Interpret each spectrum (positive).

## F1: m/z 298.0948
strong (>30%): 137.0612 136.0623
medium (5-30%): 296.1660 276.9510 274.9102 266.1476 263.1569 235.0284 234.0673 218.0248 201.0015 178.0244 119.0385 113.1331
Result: Tentatively 5'-methylthioadenosine, CSCC1OC(n2cnc3c(N)ncnc32)C(O)C1O or a related isomer (C11H15N5O3S, [M+H]+). This scan alone may not settle the call. Confidence 0.51. Observed at 1.0 min.
Ranked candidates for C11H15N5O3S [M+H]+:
5'-methylthioadenosine, CSCC1OC(n2cnc3c(N)ncnc32)C(O)C1O, p=16%
CSC1C(O)C(CO)OC1n1cnc2c(N)ncnc21, p=7%
CSC1C(CO)OC(n2cnc3c(N)ncnc32)C1O, p=3%
2-(6-aminopurin-9-yl)-5-(1-sulfanylethyl)oxolane-3,4-diol, CC(S)C1OC(n2cnc3c(N)ncnc32)C(O)C1O, p=3%
not listed, p=71%
Fragment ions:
m/z 235.0284 C9H7N4O2S+ loss of C2H9NO
m/z 234.0673 C6H12N5O3S+ loss of C5H4
m/z 178.0244 C7H4N3O3+ loss of C4H12N2S
m/z 136.0623 C5H6N5+ loss of C6H10O3S

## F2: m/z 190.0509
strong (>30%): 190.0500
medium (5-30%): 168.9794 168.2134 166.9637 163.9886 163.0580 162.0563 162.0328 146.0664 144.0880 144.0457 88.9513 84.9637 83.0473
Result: The ion is C10H8NO3+. This scan alone may not settle the call. Observed at 1.3 min.

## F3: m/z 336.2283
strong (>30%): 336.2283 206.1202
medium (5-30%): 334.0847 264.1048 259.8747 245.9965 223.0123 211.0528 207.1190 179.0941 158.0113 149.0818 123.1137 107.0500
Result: The ion is C18H30N3O3+. This scan alone may not settle the call. Much of the strong signal is not assigned to this ion. Observed at 1.5 min.

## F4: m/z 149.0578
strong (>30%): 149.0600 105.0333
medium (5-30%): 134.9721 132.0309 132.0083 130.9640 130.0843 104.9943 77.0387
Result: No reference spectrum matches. Formula: undetermined. Mass differences fit NH3 to 132.0309. By mass alone: 77.0387 C6H5+. Observed at 1.5 min.

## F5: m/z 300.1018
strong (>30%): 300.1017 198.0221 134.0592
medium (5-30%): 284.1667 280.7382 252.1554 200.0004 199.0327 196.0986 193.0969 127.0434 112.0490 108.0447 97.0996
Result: Ion formula probably C12H18N3O4S+. This scan alone may not settle the call. Confidence 0.70. Observed at 1.6 min.
Ranked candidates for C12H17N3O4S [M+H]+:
Imipenem, CC(O)C1C(=O)N2C(C(=O)O)=C(SCCNC=N)CC12, p=21%
not listed, p=79%
Fragment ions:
m/z 300.1017 C12H18N3O4S+ (precursor)
m/z 200.0004 C7H6NO4S+ loss of C5H12N2
m/z 199.0327 C11H7N2S+ loss of CH11NO4
m/z 198.0221 C8H8NO3S+ loss of C4H10N2O
m/z 193.0969 C10H13N2O2+ loss of C2H5NO2S
m/z 134.0592 C8H8NO+ loss of C4H10N2O3S
m/z 108.0447 C6H6NO+ loss of C6H12N2O3S

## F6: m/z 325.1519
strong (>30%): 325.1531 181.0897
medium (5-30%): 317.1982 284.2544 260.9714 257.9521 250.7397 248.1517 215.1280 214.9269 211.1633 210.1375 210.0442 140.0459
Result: Ion formula probably C14H21N4O5+. This scan alone may not settle the call. Confidence 0.76. Observed at 1.9 min.
Fragment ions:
m/z 325.1531 C14H21N4O5+ (precursor)
m/z 140.0459 C5H6N3O2+ loss of C9H15NO3

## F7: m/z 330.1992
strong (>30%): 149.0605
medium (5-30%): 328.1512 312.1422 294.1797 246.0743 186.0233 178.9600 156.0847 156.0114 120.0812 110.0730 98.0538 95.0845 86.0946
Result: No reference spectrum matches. Formula: undetermined. Mass differences fit 2 H2O to 294.1797. By mass alone: 120.0812 C8H10N+. Observed at 1.9 min.

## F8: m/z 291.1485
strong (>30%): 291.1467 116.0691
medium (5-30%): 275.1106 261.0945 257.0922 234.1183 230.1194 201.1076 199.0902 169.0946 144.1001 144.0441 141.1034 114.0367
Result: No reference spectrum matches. Formula: undetermined. By mass alone: 141.1034 C7H13N2O+. Observed at 2.1 min.

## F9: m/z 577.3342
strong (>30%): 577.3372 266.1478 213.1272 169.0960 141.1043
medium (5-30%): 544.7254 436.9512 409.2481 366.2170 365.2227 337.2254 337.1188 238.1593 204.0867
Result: Likely formula C28H44N6O7 ([M+H]+, ion C28H45N6O7+). This scan alone may not settle the call. Confidence 0.90. Observed at 2.1 min.
Ranked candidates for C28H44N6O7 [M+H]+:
CC(N)C(=O)N1CCCC1C(=O)N1CCCC1C(=O)NC(C(=O)N1CCCC1C(=O)N1CCCC1C(=O)O)C(C)C (in silico), p=17%
not listed, p=83%
Fragment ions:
m/z 577.3372 C28H45N6O7+ (precursor)
m/z 409.2481 C25H33N2O3+ loss of C3H12N4O4
m/z 366.2170 C22H28N3O2+
m/z 365.2227 C23H29N2O2+
m/z 238.1593 C17H20N+
m/z 213.1272 C15H17O+

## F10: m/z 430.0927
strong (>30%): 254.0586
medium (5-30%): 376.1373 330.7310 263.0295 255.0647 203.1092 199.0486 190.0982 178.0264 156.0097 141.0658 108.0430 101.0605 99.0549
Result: Tentatively Cc1cc(N(C2OC(C(=O)O)C(O)C(O)C2O)S(=O)(=O)c2ccc(N)cc2)no1 (C16H19N3O9S, [M+H]+). This scan alone may not settle the call. Confidence 0.66. Observed at 2.1 min.
Ranked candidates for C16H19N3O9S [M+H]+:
Cc1cc(N(C2OC(C(=O)O)C(O)C(O)C2O)S(=O)(=O)c2ccc(N)cc2)no1, p=66%
Cc1cc(N(C(=O)C2OC(O)C(O)C(O)C2O)S(=O)(=O)c2ccc(N)cc2)no1, p=3%
not listed, p=31%
Fragment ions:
m/z 254.0586 C10H12N3O3S+ loss of C6H8O6
m/z 190.0982 C10H12N3O+
m/z 141.0658 C6H9N2O2+
m/z 101.0605 C5H9O2+
m/z 99.0549 C4H7N2O+

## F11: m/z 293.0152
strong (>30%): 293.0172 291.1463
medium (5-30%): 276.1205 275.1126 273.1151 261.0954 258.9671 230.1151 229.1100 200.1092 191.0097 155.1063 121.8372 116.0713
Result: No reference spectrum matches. Formula: undetermined. Observed at 2.2 min.

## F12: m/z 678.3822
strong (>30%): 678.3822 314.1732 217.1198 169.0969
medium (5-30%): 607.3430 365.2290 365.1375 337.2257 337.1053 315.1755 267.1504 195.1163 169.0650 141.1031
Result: Likely formula C32H51N7O9 ([M+H]+, ion C32H52N7O9+). This scan alone may not settle the call. Confidence 0.91. Observed at 2.2 min.
Ranked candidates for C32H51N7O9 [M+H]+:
CC(N)C(=O)N1CCCC1C(=O)N1CCCC1C(=O)NC(C(=O)N1CCCC1C(=O)N1CCCC1C(=O)NC(C(=O)O)C(C)O)C(C)C (in silico), p=18%
not listed, p=82%
Fragment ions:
m/z 678.3822 C32H52N7O9+ (precursor)
m/z 607.3430 C29H47N6O8+ loss of C3H5NO
m/z 267.1504 C17H19N2O+
m/z 195.1163 C15H15+
m/z 169.0969 C8H13N2O2+
m/z 169.0650 C12H9O+
m/z 141.1031 C7H13N2O+

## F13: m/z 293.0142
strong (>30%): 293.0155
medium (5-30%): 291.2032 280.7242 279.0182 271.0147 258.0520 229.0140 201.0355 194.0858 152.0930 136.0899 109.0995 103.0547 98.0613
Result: Ion formula probably C9H10N4NaO2S2+. This scan alone may not settle the call. Observed at 2.2 min.

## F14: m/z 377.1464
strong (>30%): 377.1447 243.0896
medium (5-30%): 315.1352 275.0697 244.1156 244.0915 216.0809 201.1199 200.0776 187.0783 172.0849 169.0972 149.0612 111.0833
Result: Likely Riboflavin, Cc1cc2nc3c(=O)[nH]c(=O)nc-3n(CC(O)C(O)C(O)CO)c2cc1C (C17H20N4O6, [M+H]+). Confidence 0.80. Observed at 2.3 min.
Ranked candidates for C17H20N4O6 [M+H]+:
Riboflavin, Cc1cc2nc3c(=O)[nH]c(=O)nc-3n(CC(O)C(O)C(O)CO)c2cc1C, p=80%
Cc1cc2nc3[nH]c(=O)n(CC(O)C(O)C(O)CO)c(=O)c3nc2cc1C, p=5%
Cc1ccc2c(nc3c(=O)[nH]c(=O)nc-3n2CC(O)C(O)C(O)CO)c1C, p=4%
Cc1cccc2c1nc1c(=O)n(C)c(=O)nc-1n2CC(O)C(O)C(O)CO, p=3%
not listed, p=8%
Fragment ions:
m/z 377.1447 C17H21N4O6+ (precursor)
m/z 216.0809 C16H10N+ loss of CH11N3O6
m/z 169.0972 C8H13N2O2+

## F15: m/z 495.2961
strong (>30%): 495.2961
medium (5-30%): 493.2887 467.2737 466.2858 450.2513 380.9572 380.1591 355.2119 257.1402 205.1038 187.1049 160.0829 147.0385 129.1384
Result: The ion is C28H39N4O4+. This scan alone may not settle the call. Observed at 2.3 min.

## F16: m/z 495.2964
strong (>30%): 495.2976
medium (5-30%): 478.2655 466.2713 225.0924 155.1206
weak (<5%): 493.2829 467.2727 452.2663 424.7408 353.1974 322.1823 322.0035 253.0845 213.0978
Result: The ion is C28H39N4O4+. This scan alone may not settle the call. Observed at 2.3 min.

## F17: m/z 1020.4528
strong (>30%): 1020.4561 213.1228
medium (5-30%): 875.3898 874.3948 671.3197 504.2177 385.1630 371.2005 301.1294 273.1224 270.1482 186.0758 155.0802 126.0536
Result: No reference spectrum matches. Formula: undetermined. Mass differences fit C6H10O4 to 874.3948. Observed at 2.4 min.

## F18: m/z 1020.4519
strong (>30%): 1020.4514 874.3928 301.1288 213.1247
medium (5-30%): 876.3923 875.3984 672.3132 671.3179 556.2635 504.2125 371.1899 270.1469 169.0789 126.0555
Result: Ion formula probably C45H66N9O18+. Confidence 0.52. Observed at 2.4 min.
Fragment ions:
m/z 1020.4514 C45H66N9O18+ (precursor)
m/z 213.1247 C10H17N2O3+
m/z 126.0555 C6H8NO2+

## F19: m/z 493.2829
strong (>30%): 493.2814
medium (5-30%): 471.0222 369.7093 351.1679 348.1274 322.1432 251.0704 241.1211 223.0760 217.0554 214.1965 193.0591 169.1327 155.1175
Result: The ion is C28H37N4O4+. This scan alone may not settle the call. Observed at 2.4 min.

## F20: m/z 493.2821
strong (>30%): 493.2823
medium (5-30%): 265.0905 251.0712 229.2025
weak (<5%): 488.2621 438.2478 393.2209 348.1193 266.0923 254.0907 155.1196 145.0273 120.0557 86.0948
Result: Tentatively O=C1C2c3cc(ccc3OC2c2ccc(O)cc2)C2CC(O)=NCCCN1CCCCNCCCN2 or a related isomer (C28H36N4O4, [M+H]+). This scan alone may not settle the call. Confidence 0.51. Observed at 2.5 min.
Ranked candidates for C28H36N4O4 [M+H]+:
O=C1C2c3cc(ccc3OC2c2ccc(O)cc2)C2CC(O)=NCCCN1CCCCNCCCN2, p=30%
O=C1CC2NCCCCNCCCN(CCCN1)C(=O)C1c3cc2ccc3OC1c1ccc(O)cc1, p=7%
O=C1CC2NCCCNCCCCN(CCCN1)C(=O)C=Cc1ccc(O)c(c1)Oc1ccc2cc1, p=6%
O=C1CC2NCCCNCCCCN(CCCN1)C(=O)C1c3c(cccc32)OC1c1ccc(O)cc1, p=5%
not listed, p=52%
Fragment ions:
m/z 493.2823 C28H37N4O4+ (precursor)
m/z 254.0907 C14H12N3O2+
m/z 251.0712 C16H11O3+
m/z 229.2025 C11H25N4O+
m/z 120.0557 C6H6N3+

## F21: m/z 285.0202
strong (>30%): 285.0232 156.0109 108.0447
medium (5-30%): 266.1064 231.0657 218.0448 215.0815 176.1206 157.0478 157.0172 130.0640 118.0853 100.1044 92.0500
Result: Tentatively Sulfachloropyridazine, Nc1ccc(S(=O)(=O)Nc2ccc(Cl)nn2)cc1 (C10H9ClN4O2S, [M+H]+). Confidence 0.56. Observed at 2.5 min.
Ranked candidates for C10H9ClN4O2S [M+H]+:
Sulfachloropyridazine, Nc1ccc(S(=O)(=O)Nc2ccc(Cl)nn2)cc1, p=56%
Sulfaclozine, Nc1ccc(S(=O)(=O)Nc2cncc(Cl)n2)cc1, p=33%
sulfachlorpyrazine, Nc1ccc(S(=O)(=O)Nc2cnc(Cl)cn2)cc1, p=5%
not listed, p=6%
Fragment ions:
m/z 285.0232 C10H10ClN4O2S+ (precursor)
m/z 156.0109 C6H6NO2S+ loss of C4H4ClN3
m/z 130.0640 C9H8N+ loss of CH2ClN3O2S
m/z 108.0447 C6H6NO+ loss of C4H4ClN3OS
m/z 92.0500 C6H6N+ loss of C4H4ClN3O2S

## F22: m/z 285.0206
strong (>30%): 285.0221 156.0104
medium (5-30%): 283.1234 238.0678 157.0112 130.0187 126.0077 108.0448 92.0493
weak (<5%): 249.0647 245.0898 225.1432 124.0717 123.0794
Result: Likely Sulfachloropyridazine, Nc1ccc(S(=O)(=O)Nc2ccc(Cl)nn2)cc1 (C10H9ClN4O2S, [M+H]+). Class: Benzene and substituted derivatives. Confidence 0.84. Observed at 2.5 min.
Ranked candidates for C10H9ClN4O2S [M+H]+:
Sulfachloropyridazine, Nc1ccc(S(=O)(=O)Nc2ccc(Cl)nn2)cc1, p=84%
Sulfaclozine, Nc1ccc(S(=O)(=O)Nc2cncc(Cl)n2)cc1, p=4%
not listed, p=12%
Fragment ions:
m/z 285.0221 C10H10ClN4O2S+ (precursor)
m/z 108.0448 C6H6NO+ loss of C4H4ClN3OS
m/z 92.0493 C6H6N+ (*c1ccc(N)cc1)

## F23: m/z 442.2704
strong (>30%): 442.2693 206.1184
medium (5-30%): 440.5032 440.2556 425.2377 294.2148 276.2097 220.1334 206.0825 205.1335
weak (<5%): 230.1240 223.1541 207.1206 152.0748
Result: Ion formula probably C25H36N3O4+. Confidence 0.55. Observed at 2.6 min.
Fragment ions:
m/z 442.2693 C25H36N3O4+ (precursor)
m/z 220.1334 C13H18NO2+
m/z 206.1184 C12H16NO2+
m/z 206.0825 C11H12NO3+
m/z 205.1335 C12H17N2O+

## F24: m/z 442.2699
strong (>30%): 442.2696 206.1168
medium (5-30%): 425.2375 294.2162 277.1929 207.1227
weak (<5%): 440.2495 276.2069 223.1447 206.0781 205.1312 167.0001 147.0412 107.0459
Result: Likely formula C25H35N3O4 ([M+H]+, ion C25H36N3O4+). Confidence 0.81. Observed at 2.6 min.
Ranked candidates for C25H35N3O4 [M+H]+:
NCCCCN(CCCNC(=O)CCc1ccc(O)cc1)C(=O)CCc1ccc(O)cc1 (in silico), p=11%
O=C(CCc1ccc(O)cc1)NCCCCNCCCNC(=O)CCc1ccc(O)cc1 (in silico), p=5%
not listed, p=84%
Fragment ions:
m/z 442.2696 C25H36N3O4+ (precursor)
m/z 294.2162 C16H28N3O2+ loss of C9H8O2
m/z 277.1929 C16H25N2O2+ loss of C9H11NO2
m/z 276.2069 C16H26N3O+ loss of C9H10O3
m/z 223.1447 C12H19N2O2+
m/z 206.1168 C12H16NO2+
m/z 147.0412 C4H7N2O4+
m/z 107.0459 C2H7N2O3+

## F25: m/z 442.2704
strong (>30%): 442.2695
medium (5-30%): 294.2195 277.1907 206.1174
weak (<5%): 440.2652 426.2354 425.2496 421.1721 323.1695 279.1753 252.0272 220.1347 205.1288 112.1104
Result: Ion formula probably C25H36N3O4+. This scan alone may not settle the call. Confidence 0.79. Observed at 2.6 min.
Fragment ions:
m/z 279.1753 C20H23O+ loss of C5H13N3O3
m/z 277.1907 C16H25N2O2+ loss of C9H11NO2
m/z 220.1347 C13H18NO2+
m/z 206.1174 C12H16NO2+

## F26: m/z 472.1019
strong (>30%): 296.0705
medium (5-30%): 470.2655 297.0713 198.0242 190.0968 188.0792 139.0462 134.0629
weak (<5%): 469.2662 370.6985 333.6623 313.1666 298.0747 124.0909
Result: Likely formula C18H21N3O10S ([M+H]+, ion C18H22N3O10S+). This scan alone may not settle the call. Confidence 0.86. Observed at 2.6 min.
Ranked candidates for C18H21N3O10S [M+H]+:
CC(=O)Nc1ccc(S(=O)(=O)N(c2cc(C)on2)C2OC(C(=O)O)C(O)C(O)C2O)cc1 (in silico), p=15%
CC(=O)Nc1ccc(S(=O)(=O)Nc2cc(CC3OC(C(=O)O)C(O)C(O)C3O)on2)cc1 (in silico), p=3%
not listed, p=82%
Fragment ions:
m/z 296.0705 C12H14N3O4S+ loss of C6H8O6
m/z 198.0242 C4H8NO8+
m/z 190.0968 C10H12N3O+
m/z 134.0629 C5H12NOS+

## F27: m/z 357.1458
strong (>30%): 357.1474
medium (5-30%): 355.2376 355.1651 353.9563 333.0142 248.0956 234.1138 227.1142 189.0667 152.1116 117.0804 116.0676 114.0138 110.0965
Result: Ion formula probably C19H21N2O5+. This scan alone may not settle the call. Observed at 2.7 min.

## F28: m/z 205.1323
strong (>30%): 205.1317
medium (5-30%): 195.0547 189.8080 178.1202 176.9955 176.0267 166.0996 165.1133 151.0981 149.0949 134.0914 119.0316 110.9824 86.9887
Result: Ion formula probably C10H18N2NaO+. This scan alone may not settle the call. Observed at 3.0 min.

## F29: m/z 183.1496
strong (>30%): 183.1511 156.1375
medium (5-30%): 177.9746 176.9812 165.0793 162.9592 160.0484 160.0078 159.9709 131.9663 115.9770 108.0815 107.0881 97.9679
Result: Likely formula C10H18N2O ([M+H]+, ion C10H19N2O+). This scan alone may not settle the call. Confidence 0.86. Observed at 3.0 min.
Fragment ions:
m/z 183.1511 C10H19N2O+ (precursor)
m/z 156.1375 C9H18NO+ loss of HCN
m/z 108.0815 C7H10N+ loss of C3H9NO

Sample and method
Species: Homo sapiens
MS platform: impact
Sample metadata: clinical group: healthy; time: day 6; method: C18 reverse phase, ESI positive, Maxis Impact HD; material: feces; extract: ethanol-water (9:1)
Title: Malawi Legume Study
Repository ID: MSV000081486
